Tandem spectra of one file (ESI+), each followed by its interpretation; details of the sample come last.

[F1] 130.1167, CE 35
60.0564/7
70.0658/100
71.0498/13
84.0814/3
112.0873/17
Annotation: Ion formula C5H13N4+; adduct and structure open. What was isolated is the M+1 isotope of that ion. Confidence 0.97. The spectrum may be mixed. RT = 987 s

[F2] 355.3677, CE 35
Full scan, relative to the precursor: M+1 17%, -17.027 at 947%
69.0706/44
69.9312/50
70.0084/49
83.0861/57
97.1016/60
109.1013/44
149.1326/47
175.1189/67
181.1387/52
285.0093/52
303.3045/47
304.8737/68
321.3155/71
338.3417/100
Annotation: Tentative composition C22H47N2O+. Some main peaks are unassigned, so the spectrum may be mixed. RT = 988 s

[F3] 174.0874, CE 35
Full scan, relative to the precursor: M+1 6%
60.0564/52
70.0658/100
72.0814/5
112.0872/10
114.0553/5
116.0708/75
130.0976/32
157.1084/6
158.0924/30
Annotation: Tentative composition C6H12N3O3+. Confidence 0.51. RT = 988 s.
Possible structures for C6H11N3O3 [M+H]+ (probability): 2-oxoarginine, N=C(N)NCCCC(=O)C(=O)O (0.30); not listed (0.70)
Fragment ions: 70.0658: C4H8N+; 72.0814: C4H10N+; 112.0872: C5H10N3+ (CH2O3 lost); 114.0553: C5H8NO2+ (CH4N2O lost); 116.0708: C5H10NO2+ (CH2N2O lost); 130.0976: C5H12N3O+ (CO2 lost)

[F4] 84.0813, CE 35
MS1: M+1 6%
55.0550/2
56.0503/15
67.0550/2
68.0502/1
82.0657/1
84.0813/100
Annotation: Precursor loses NH3 to 67.0550, C2H4 to 56.0503. RT = 989 s

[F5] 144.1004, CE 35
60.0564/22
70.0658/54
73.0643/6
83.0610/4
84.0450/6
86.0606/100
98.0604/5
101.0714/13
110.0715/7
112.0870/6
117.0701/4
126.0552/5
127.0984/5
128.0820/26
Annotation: Low-mass fragments fit 128.0820 C5H10N3O+, 112.0870 C5H10N3+, 101.0714 C4H9N2O+, 86.0606 C4H8NO+, 84.0450 C4H6NO+, 70.0658 C4H8N+. The spectrum may be mixed. RT = 989 s

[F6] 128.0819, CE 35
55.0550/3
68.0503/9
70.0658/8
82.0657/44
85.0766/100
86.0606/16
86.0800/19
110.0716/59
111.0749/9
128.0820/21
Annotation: C5H10N3O+; most likely C5H9N3O as [M+H]+. No structure assigned. Confidence 0.75. The spectrum may be mixed. RT = 989 s.
Possible structures for C5H9N3O [M+H]+ (probability): 2-amino-6-methyl-1,4-dihydropyrimidin-4-ol, CC1=CC(O)N=C(N)N1 (0.07); 3,3a,4,5,6,6a-hexahydro-1H-pyrrolo[2,3-d]imidazol-2-one, O=C1NC2CCNC2N1 (0.03); not listed (0.90)
Fragment ions: 68.0503: C4H6N+ (CH4N2O lost); 70.0658: C4H8N+ (CH2N2O lost); 85.0766: C4H9N2+ (HNCO lost); 86.0606: C4H8NO+ (CH2N2 lost); 110.0716: C5H8N3+ (H2O lost); 128.0820: precursor

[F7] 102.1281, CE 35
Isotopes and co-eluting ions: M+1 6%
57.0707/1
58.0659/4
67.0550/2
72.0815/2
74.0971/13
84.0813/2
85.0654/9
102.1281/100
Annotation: C6H16N+; most likely C6H15N as [M+H]+. No structure assigned. Confidence 0.86. RT = 990 s.
Possible structures for C6H15N [M+H]+ (probability): Triethylamine, CCN(CC)CC (0.43); not listed (0.57)
Fragment ions: 57.0707: C4H9+ (C2H7N lost); 58.0659: C3H8N+ (C3H8 lost); 72.0815: C4H10N+ (C2H6 lost); 74.0971: C4H12N+ (C2H4 lost); 102.1281: precursor

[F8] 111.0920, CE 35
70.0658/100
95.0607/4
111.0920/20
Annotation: Ion formula C6H11N2+; adduct and structure open. This scan alone may not settle the call. Confidence 0.97. RT = 990 s.
Fragment ions: 70.0658: C4H8N+ (C2H3N lost); 95.0607: C5H7N2+ (CH4 lost); 111.0920: precursor

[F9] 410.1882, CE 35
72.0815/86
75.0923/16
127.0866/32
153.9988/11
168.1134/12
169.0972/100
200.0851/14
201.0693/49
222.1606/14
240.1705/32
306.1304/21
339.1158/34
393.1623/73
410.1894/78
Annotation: Tentative composition C15H32N5O4S2+. Confidence 0.57. RT = 990 s.
Possible structures for C15H31N5O4S2 [M+H]+ (probability): CC(=O)NC(CSSCC(N)C(=O)O)C(=O)NCCCNCCCCN (in silico) (0.19); not listed (0.81)
Fragment ions: 72.0815: C4H10N+; 75.0923: C3H11N2+; 127.0866: C6H11N2O+; 153.9988: C3H8NO2S2+; 168.1134: C8H14N3O+; 169.0972: C8H13N2O2+; 200.0851: C8H14N3OS+; 201.0693: C8H13N2O2S+; 222.1606: C12H20N3O+; 240.1705: C12H22N3O2+; 306.1304: C12H24N3O2S2+; 339.1158: C11H23N4O4S2+ (C4H9N lost); 393.1623: C15H29N4O4S2+ (NH3 lost); 410.1894: precursor

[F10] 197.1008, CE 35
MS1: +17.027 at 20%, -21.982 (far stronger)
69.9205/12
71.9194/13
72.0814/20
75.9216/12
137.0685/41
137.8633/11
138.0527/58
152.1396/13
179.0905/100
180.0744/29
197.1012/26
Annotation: Likely Arginine, NC(N)=NCCCC(N)C(=O)O (C6H14N4O2, [M+Na]+). Likely class: Carboxylic acids and derivatives. Confidence 0.75. RT = 990 s.
Possible structures for C6H14N4O2 [M+Na]+ (probability): Arginine, NC(N)=NCCCC(N)C(=O)O (0.75); not listed (0.25)
Fragment ions: 72.0814: C4H10N+; 137.0685: C5H10N2NaO+ (CH4N2O lost); 138.0527: C5H9NNaO2+ (CH5N3 lost); 179.0905: C6H12N4NaO+ (H2O lost); 180.0744: C6H11N3NaO2+ (NH3 lost); 197.1012: precursor

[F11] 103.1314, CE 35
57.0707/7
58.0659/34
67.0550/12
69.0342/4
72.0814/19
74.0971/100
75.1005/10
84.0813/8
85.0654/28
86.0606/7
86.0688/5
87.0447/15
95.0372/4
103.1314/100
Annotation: Tentative composition C6H16N+. What was isolated is the M+1 isotope of that ion. Confidence 0.59. RT = 990 s

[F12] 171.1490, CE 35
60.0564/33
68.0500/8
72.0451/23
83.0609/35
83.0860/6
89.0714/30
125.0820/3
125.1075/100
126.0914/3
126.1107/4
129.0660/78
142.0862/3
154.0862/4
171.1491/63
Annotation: Tentatively 3-Cyclohexyl-1,1-dimethylurea, CN(C)C(=O)NC1CCCCC1 (C9H18N2O, [M+H]+). Confidence 0.66. The spectrum may be mixed. RT = 992 s.
Possible structures for C9H18N2O [M+H]+ (probability): 3-Cyclohexyl-1,1-dimethylurea, CN(C)C(=O)NC1CCCCC1 (0.66); not listed (0.34)
Fragment ions: 68.0500: C4H6N+; 72.0451: C3H6NO+ (C6H13N lost); 83.0609: C4H7N2+ (C5H12O lost); 83.0860: C6H11+ (C3H8N2O lost); 89.0714: C3H9N2O+ (C6H10 lost); 125.1075: C7H13N2+ (C2H6O lost); 171.1491: precursor

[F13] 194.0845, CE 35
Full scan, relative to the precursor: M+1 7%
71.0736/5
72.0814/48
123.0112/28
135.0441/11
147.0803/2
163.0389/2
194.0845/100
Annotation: [M+H-H2O]+ of C7H17NO4S; a weak lead is 3-[2-hydroxypropyl(methyl)amino]propane-1-sulfonic acid, CC(O)CN(C)CCCS(=O)(=O)O or something close to it. Confidence 0.50. RT = 994 s.
Possible structures for C7H17NO4S [M+H-H2O]+ (probability): 3-[2-hydroxypropyl(methyl)amino]propane-1-sulfonic acid, CC(O)CN(C)CCCS(=O)(=O)O (0.27); C[N+](C)(CCO)CCCS(=O)(=O)[O-] (0.03); not listed (0.70)
Fragment ions: 72.0814: C4H10N+; 123.0112: C3H7O3S+ (C4H9N lost); 194.0845: precursor

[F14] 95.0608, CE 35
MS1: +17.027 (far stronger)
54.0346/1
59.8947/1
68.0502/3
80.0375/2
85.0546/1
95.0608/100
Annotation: Tentative composition C5H7N2+. Confidence 0.73. RT = 995 s.
Fragment ions: 54.0346: C3H4N+ (C2H3N lost); 68.0502: C4H6N+ (HCN lost); 80.0375: C4H4N2+•; 95.0608: precursor

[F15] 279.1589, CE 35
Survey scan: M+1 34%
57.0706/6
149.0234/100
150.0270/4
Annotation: C16H23O4+; most likely C16H22O4 as [M+H]+. No structure assigned. Likely class: Benzene and substituted derivatives. Confidence 0.99. RT = 996 s.
Possible structures for C16H22O4 [M+H]+ (probability): Dibutyl phthalate, CCCCOC(=O)c1ccccc1C(=O)OCCCC (0.30); Diisobutyl phthalate, CC(C)COC(=O)c1ccccc1C(=O)OCC(C)C (0.11); not listed (0.59)
Fragment ions: 57.0706: C4H9+; 149.0234: C8H5O3+

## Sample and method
Sample origin: Bacteroides fragilis
Mass spectrometer: Thermo Q-Exactive HF
Preparation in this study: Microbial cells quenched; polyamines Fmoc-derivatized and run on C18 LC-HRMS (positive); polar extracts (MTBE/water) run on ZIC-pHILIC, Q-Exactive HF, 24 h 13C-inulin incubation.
Sample metadata: treatment: 13C-labelled inulin tracer; method: HILIC-HRMS; time: 24 h; material: microbial cells; strain: ATCC 25285
Data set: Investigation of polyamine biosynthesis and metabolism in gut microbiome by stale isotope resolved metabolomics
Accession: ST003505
